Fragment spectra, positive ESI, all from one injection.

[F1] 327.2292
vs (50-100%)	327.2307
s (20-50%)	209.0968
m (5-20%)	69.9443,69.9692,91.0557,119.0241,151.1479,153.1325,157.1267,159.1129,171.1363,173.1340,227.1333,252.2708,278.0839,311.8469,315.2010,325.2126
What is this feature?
Tentative composition C20H32NaO2+. Elutes at 589 s.

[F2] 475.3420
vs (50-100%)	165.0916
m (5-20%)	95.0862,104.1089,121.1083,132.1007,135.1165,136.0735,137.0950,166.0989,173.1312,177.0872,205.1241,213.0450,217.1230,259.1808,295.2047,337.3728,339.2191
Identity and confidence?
Tentative composition C29H47O5+. Elutes at 561 s.

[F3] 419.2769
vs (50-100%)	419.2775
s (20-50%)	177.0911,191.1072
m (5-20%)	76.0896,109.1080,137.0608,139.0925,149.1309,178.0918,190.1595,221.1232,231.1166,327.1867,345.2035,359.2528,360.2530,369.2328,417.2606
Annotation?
Tentative composition C23H40NaO5+. A better scan would help confirm this. Elutes at 571 s.

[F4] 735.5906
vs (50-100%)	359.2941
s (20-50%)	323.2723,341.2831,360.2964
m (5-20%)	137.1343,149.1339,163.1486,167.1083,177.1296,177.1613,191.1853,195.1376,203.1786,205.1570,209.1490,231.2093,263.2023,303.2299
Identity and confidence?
Tentative composition C48H79O5+. A better scan would help confirm this. Elutes at 602 s.

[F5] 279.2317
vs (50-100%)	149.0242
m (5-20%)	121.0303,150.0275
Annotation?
Tentative composition C18H31O2+. A better scan would help confirm this. Much of the strong signal is not assigned to this ion. Elutes at 605 s.

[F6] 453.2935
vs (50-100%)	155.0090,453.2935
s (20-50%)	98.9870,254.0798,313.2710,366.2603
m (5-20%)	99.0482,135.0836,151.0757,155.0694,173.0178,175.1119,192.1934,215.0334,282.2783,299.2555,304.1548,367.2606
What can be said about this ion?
Ion formula C22H42N2NaO6+; adduct and structure open. This ion alone may not settle the call. Elutes at 557 s.

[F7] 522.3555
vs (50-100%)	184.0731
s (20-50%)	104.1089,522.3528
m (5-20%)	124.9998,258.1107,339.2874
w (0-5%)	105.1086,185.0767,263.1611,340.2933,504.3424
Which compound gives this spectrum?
Ion formula C26H53NO7P+; adduct and structure open. A better scan would help confirm this. Elutes at 565 s.

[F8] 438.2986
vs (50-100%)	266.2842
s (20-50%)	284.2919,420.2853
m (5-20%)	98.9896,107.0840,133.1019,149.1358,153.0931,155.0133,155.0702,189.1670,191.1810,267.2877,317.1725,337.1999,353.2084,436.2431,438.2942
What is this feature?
Tentatively the lipid LPE O-16:1 (C21H44NO6P, [M+H]+). Elutes at 562 s.

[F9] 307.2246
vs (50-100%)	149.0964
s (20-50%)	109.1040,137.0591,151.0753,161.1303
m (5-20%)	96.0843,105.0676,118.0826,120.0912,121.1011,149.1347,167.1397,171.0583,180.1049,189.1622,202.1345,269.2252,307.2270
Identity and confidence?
Low-mass fragments fit 121.1011 C9H13+. Candidate ion formulas, none certain: C19H31O3+ (score 0.15, explains 34%). Elutes at 605 s.

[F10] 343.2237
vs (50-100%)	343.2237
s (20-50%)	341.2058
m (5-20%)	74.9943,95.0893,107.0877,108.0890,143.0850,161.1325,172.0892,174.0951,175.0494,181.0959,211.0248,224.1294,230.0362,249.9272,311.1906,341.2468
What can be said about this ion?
Tentative composition C20H32NaO3+. Much of the strong signal is not assigned to this ion. Elutes at 555 s.

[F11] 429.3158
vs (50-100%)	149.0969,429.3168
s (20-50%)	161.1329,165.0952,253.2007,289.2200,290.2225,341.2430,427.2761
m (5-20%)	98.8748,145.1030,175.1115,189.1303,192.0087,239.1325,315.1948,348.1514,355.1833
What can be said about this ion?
Low-mass fragments fit 161.1329 C12H17+, 149.0969 C10H13O+. Elutes at 596 s.

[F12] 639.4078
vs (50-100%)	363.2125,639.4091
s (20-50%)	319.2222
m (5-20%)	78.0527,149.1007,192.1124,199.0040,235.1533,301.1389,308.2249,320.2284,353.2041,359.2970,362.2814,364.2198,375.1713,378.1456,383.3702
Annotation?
Likely Nonoxynol-9, CCCCCCCCCc1ccc(OCCOCCOCCOCCOCCOCCOCCOCCOCCO)cc1 or a close isomer (C33H60O10, [M+Na]+). This ion alone may not settle the call. Elutes at 607 s.

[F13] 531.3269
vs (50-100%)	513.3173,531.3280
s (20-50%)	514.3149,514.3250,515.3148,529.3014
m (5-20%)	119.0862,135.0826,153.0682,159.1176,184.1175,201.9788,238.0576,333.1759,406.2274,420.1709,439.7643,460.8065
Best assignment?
Losses from the precursor: H2O to 513.3173. Low-mass fragments fit 159.1176 C12H15+, 119.0862 C9H11+. Elutes at 540 s.

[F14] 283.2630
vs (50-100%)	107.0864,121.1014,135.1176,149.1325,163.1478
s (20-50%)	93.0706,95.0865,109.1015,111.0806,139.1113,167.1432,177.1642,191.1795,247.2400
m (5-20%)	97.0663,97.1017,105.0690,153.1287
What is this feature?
C18H35O2+; most likely C18H34O2 as [M+H]+. No structure assigned. Elutes at 617 s.

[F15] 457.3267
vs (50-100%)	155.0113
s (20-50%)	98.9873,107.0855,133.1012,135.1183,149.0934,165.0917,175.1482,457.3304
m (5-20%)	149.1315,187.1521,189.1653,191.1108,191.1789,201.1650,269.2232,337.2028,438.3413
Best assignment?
Low-mass fragments fit 133.1012 C10H13+, 107.0855 C8H11+. Elutes at 577 s.

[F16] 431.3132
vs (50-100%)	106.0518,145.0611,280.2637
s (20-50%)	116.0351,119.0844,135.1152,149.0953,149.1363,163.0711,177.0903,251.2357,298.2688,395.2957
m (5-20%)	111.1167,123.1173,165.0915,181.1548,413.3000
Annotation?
Tentative composition C22H43N2O6+. A better scan would help confirm this. Elutes at 557 s.
Ranked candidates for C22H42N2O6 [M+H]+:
  N-3-hydroxy-13-methyl-hexadecanoyl glycyl-serine, CC(C)CCCCCCCCCCCC(O)CC(=O)NCC(=O)NC(CO)C(=O)O: 0.28
  not listed: 0.72

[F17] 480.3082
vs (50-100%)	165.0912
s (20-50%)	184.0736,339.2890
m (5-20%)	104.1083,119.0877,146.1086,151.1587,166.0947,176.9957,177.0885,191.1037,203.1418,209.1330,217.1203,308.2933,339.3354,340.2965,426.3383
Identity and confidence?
Losses from the precursor: C2H8NO4P to 339.2890. Ion formula C23H47NO7P+; adduct and structure open. A better scan would help confirm this. Elutes at 563 s.

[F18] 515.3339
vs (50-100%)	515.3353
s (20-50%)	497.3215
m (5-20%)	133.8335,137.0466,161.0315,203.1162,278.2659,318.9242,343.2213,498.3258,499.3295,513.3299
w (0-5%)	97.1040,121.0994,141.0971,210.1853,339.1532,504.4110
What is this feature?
Tentative composition C29H48NaO6+. Elutes at 560 s.

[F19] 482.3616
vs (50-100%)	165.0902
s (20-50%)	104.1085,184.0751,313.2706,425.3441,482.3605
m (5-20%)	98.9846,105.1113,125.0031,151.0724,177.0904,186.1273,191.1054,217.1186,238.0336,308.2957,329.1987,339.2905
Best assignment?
Tentative composition C24H53NO6P+. A better scan would help confirm this. Elutes at 564 s.

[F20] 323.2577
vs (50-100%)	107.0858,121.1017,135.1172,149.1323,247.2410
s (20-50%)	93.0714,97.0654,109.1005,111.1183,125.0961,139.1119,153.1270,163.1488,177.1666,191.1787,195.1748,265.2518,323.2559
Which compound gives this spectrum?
Tentative composition C18H36NaO3+. Elutes at 619 s.
Ranked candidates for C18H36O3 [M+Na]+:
  18-hydroxyoctadecanoic acid, O=C(O)CCCCCCCCCCCCCCCCCO: 0.24
  10(S)-Hydroxyoctadecanoic acid, CCCCCCCCC(O)CCCCCCCCC(=O)O: 0.11
  9-hydroxy-octadecanoate, CCCCCCCCCC(O)CCCCCCCC(=O)O: 0.04
  11-Hydroxystearic acid, CCCCCCCC(O)CCCCCCCCCC(=O)O: 0.04
  not listed: 0.57

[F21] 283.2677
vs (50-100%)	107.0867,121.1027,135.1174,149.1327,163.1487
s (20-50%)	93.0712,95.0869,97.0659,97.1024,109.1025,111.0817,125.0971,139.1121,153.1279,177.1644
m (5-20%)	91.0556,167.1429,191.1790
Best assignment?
Unassigned. Elutes at 619 s.

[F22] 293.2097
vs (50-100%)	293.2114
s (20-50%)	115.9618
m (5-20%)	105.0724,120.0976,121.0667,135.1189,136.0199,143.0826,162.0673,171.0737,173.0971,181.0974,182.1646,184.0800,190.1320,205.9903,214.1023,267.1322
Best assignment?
Tentative composition C16H30NaO3+. This ion alone may not settle the call. Much of the strong signal is not assigned to this ion. Elutes at 568 s.

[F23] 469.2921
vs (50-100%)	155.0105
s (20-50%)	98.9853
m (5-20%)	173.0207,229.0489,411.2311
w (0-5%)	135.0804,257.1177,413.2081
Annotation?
Tentatively the lipid LPG O-16:1 (C22H45O8P, [M+H]+). Elutes at 607 s.

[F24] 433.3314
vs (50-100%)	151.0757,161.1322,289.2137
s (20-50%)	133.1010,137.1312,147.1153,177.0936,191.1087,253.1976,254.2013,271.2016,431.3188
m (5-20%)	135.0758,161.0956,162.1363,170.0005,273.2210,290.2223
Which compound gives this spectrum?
Ion formula C27H45O4+; adduct and structure open. A better scan would help confirm this. Much of the strong signal is not assigned to this ion. Elutes at 617 s.

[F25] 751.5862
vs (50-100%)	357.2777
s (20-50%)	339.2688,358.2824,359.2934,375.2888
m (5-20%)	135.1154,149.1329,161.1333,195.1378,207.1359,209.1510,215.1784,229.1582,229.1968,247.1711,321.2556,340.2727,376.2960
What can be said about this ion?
[M+H]+ of C48H78O6; a weak lead is CC(CCC(=O)O)C1CCC2C3CCC4CC(OC(=O)CCC(C)C5CCC6C7CCC8CC(O)CCC8(C)C7CC(O)C56C)CCC4(C)C3CCC12C or something close to it. Elutes at 616 s.
Ranked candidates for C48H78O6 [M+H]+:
  CC(CCC(=O)O)C1CCC2C3CCC4CC(OC(=O)CCC(C)C5CCC6C7CC(O)C8CC(O)CCC8(C)C7CCC56C)CCC4(C)C3CCC12C: 0.12
  CC(CCC(=O)OC1CCC2(C)C(CCC3C2CC(O)C2(C)C(C(C)CCC(=O)O)CCC32)C1)C1CCC2C3CCC4CC(O)CCC4(C)C3CCC12C: 0.09
  CC(CCC(=O)O)C1CCC2C3CCC4CC(OC(=O)CCC(C)C5CCC6C7CCC8CC(O)CCC8(C)C7CC(O)C56C)CCC4(C)C3CCC12C: 0.08
  CC(CCC(=O)OC1CCC2(C)C(C1)CC(O)C1C2CCC2(C)C(C(C)CCC(=O)O)CCC12)C1CCC2C3CCC4CC(O)CCC4(C)C3CCC12C (in silico): 0.06
  CC(CCC(=O)O)C1CCC2C3CCC4CC(OC(=O)CCC(C)C5CCC6C7C(O)CC8CC(O)CCC8(C)C7CCC56C)CCC4(C)C3CCC12C: 0.05
  not listed: 0.60

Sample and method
Species: Homo sapiens
MS platform: maXis
Study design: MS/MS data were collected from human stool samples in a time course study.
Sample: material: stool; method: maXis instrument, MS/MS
Title: Human Stool Study from Human Stool
Repository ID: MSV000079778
